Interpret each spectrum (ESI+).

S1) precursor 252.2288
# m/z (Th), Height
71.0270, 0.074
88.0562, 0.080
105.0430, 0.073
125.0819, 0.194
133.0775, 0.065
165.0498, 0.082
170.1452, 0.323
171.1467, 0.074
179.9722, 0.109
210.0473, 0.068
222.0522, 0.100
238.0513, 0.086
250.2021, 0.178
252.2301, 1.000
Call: Formula: undetermined. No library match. Eluted at 0.5 min.

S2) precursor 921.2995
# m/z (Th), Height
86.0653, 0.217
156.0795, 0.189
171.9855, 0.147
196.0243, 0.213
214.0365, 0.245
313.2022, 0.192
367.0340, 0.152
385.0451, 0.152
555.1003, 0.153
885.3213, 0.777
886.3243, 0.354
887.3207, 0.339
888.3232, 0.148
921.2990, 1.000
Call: Neutral losses: HCl to 885.3213. Formula: undetermined. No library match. Eluted at 0.7 min.

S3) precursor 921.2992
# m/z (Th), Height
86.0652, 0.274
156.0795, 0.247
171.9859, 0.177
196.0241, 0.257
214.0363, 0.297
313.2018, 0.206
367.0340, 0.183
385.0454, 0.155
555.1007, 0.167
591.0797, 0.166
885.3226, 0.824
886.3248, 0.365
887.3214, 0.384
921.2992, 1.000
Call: Neutral losses: HCl to 885.3226. Formula: undetermined. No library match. Eluted at 0.7 min.

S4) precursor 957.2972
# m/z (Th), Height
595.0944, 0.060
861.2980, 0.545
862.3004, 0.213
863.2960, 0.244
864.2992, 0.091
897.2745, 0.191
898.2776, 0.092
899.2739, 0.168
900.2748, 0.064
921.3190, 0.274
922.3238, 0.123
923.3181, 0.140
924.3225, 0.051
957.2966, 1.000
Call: Neutral losses: HCl to 921.3190, C2H4O2 to 897.2745. Formula: undetermined. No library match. Eluted at 0.8 min.

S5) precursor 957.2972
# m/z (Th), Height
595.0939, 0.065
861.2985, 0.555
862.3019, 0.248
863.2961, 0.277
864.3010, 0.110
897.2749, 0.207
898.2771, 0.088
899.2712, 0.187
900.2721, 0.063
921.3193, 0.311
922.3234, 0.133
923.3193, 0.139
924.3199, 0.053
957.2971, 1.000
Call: Neutral losses: HCl to 921.3193, C2H4O2 to 897.2749. Formula: undetermined. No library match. Eluted at 0.8 min.

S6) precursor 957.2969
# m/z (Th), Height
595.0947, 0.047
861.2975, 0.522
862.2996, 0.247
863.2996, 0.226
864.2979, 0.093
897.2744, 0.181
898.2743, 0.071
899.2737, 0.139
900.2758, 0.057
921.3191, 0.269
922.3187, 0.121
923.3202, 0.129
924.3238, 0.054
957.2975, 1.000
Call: Neutral losses: HCl to 921.3191, C2H4O2 to 897.2744. Formula: undetermined. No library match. Eluted at 0.8 min.

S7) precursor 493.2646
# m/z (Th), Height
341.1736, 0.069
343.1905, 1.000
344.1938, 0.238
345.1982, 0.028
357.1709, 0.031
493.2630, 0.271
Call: Candidate ion formulas, none certain: C22H38N4NaO7+, score 0.09. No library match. Eluted at 1.1 min.

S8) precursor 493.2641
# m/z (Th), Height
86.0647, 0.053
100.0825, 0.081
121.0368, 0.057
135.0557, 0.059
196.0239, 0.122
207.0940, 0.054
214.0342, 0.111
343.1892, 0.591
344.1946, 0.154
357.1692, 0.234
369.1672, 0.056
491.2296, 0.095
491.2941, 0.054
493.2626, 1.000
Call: Candidate ion formulas, none certain: C22H38N4NaO7+, score 0.12. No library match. Eluted at 1.1 min.

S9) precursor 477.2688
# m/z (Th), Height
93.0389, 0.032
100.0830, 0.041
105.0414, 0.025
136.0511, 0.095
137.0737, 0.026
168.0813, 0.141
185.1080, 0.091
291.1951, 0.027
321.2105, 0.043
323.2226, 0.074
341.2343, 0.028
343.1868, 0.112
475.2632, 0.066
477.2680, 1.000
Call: By mass alone: 168.0813 C12H10N+. Formula: undetermined. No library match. Eluted at 1.2 min.

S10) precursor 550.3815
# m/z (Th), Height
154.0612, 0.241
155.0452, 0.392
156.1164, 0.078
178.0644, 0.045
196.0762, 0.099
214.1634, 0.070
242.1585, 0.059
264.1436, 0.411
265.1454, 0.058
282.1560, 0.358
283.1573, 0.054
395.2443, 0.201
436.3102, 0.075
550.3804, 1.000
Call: By mass alone: 155.0452 C6H7N2O3+, 154.0612 C6H8N3O2+. Formula: undetermined. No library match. Eluted at 1.8 min.

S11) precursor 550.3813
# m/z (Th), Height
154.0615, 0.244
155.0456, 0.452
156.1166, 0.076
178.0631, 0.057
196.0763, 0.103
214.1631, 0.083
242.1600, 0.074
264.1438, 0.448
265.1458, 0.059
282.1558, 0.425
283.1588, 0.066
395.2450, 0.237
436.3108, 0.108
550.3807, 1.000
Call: By mass alone: 155.0456 C6H7N2O3+, 154.0615 C6H8N3O2+. Formula: undetermined. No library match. Eluted at 1.8 min.

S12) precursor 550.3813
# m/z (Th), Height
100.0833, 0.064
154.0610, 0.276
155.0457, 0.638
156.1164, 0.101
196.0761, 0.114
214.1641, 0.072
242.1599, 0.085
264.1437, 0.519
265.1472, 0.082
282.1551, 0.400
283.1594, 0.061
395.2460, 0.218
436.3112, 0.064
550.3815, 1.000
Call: By mass alone: 155.0457 C6H7N2O3+, 154.0610 C6H8N3O2+. Formula: undetermined. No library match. Eluted at 1.8 min.

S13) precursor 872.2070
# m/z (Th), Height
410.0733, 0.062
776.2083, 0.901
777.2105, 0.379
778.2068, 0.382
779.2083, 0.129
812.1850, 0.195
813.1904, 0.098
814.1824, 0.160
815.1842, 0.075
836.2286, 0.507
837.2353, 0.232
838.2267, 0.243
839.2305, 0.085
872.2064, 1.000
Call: Neutral losses: HCl to 836.2286, C2H4O2 to 812.1850. Formula: undetermined. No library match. Eluted at 1.8 min.

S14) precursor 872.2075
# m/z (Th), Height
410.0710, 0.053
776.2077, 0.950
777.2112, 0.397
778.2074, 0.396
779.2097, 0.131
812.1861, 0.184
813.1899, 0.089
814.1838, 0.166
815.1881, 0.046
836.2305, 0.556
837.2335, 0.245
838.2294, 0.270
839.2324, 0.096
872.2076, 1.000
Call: Neutral losses: HCl to 836.2305, C2H4O2 to 812.1861. Formula: undetermined. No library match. Eluted at 1.9 min.

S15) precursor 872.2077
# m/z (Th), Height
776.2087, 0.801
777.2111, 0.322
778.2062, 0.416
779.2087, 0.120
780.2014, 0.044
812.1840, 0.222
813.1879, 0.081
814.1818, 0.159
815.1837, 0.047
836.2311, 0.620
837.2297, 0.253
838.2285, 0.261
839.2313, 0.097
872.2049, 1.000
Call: Neutral losses: HCl to 836.2311, C2H4O2 to 812.1840. Formula: undetermined. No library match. Eluted at 1.9 min.

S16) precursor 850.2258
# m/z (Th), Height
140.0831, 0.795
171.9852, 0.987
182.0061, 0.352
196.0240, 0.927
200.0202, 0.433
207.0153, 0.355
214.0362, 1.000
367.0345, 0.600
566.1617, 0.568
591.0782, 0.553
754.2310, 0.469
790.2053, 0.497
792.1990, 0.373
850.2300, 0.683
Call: Neutral losses: C2H4O2 to 790.2053. Formula: undetermined. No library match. Eluted at 2.0 min.

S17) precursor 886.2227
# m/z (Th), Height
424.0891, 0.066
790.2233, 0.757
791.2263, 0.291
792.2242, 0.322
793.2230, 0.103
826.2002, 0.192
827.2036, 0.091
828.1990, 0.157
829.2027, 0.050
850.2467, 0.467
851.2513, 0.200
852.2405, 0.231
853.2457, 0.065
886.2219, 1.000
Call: Neutral losses: HCl to 850.2467, C2H4O2 to 826.2002. Formula: undetermined. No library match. Eluted at 2.4 min.

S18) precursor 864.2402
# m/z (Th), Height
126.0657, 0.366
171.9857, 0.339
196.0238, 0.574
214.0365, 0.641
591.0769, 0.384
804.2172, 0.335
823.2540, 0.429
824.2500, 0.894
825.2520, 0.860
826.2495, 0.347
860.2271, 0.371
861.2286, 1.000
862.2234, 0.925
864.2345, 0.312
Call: Neutral losses: C2H4O2 to 804.2172. By mass alone: 126.0657 C5H8N3O+. Formula: undetermined. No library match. Eluted at 2.4 min.

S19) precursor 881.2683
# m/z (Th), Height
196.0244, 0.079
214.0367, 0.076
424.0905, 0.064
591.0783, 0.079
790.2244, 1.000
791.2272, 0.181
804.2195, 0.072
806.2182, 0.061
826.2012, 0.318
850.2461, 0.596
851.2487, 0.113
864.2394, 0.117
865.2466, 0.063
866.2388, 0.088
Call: Neutral losses: NH3 to 864.2394. Formula: undetermined. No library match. Eluted at 2.4 min.

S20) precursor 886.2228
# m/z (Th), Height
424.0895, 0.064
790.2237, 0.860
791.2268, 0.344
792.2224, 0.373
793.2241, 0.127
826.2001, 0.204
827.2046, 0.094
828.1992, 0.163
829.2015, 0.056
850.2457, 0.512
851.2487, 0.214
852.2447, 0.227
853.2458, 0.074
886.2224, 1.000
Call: Neutral losses: HCl to 850.2457, C2H4O2 to 826.2001. Formula: undetermined. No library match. Eluted at 2.4 min.

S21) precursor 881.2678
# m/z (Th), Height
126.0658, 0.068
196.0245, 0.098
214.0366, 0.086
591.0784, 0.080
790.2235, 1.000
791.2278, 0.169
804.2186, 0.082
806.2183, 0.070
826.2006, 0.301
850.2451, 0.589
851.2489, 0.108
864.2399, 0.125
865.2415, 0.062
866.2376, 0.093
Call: Neutral losses: NH3 to 864.2399. By mass alone: 126.0658 C5H8N3O+. Formula: undetermined. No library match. Eluted at 2.4 min.

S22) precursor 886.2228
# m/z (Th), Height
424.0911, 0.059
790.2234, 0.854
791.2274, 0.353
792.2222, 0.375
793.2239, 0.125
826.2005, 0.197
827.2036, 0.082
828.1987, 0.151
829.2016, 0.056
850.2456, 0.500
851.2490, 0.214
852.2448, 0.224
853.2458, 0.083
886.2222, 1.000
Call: Neutral losses: HCl to 850.2456, C2H4O2 to 826.2005. Formula: undetermined. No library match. Eluted at 2.4 min.

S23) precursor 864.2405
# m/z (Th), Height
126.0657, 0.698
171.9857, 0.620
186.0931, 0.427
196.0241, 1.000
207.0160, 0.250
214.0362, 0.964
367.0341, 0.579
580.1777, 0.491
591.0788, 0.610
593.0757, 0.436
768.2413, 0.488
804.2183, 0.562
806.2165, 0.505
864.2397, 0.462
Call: Neutral losses: C2H4O2 to 804.2183. By mass alone: 126.0657 C5H8N3O+. Formula: undetermined. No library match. Eluted at 2.4 min.

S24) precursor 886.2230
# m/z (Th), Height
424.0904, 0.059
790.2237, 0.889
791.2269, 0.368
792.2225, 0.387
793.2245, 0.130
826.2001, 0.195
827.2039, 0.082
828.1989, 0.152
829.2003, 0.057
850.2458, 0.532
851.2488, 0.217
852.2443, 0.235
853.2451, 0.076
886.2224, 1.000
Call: Neutral losses: HCl to 850.2458, C2H4O2 to 826.2001. Formula: undetermined. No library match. Eluted at 2.5 min.

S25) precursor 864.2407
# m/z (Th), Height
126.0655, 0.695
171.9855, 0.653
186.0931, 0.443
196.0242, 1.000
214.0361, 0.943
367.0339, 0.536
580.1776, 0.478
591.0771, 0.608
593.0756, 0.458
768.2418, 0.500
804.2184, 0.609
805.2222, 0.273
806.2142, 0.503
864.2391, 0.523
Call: Neutral losses: C2H4O2 to 804.2184. Formula: undetermined. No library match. Eluted at 2.5 min.

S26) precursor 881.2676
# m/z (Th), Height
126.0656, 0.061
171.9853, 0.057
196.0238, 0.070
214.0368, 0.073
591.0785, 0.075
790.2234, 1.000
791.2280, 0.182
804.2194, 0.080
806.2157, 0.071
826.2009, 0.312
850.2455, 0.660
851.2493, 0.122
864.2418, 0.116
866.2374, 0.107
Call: Neutral losses: NH3 to 864.2418. By mass alone: 126.0656 C5H8N3O+. Formula: undetermined. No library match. Eluted at 2.5 min.

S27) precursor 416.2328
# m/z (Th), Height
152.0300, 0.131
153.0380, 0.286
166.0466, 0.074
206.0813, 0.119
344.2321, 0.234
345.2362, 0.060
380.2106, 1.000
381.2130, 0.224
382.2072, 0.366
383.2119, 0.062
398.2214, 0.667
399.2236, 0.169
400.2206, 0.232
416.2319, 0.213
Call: Neutral losses: H2O to 398.2214, 2 H2O to 380.2106. Formula: undetermined. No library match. Eluted at 2.5 min.

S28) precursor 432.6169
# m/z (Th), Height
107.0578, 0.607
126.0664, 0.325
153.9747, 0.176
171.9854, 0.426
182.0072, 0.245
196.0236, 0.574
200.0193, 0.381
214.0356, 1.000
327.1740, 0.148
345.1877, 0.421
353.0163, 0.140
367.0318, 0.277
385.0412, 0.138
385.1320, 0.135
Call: By mass alone: 126.0664 C5H8N3O+. Formula: undetermined. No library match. Eluted at 2.5 min.

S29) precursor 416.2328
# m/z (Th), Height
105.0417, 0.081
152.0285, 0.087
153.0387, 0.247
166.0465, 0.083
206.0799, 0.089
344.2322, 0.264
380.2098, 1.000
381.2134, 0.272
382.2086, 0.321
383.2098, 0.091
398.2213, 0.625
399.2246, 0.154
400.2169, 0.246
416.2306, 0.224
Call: Neutral losses: H2O to 398.2213, 2 H2O to 380.2098. Formula: undetermined. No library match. Eluted at 2.6 min.

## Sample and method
Species: Moorena bouillonii
Mass spectrometer: impact HD
Run details: setting: Guam; extract: dichloromethane-methanol (2:1); latitude and longitude as deposited: 13.44 N, 144.63 E; shrimp association: shrimp; material: cyanobacterial biomass
Study: Moorena bouillonii extracts
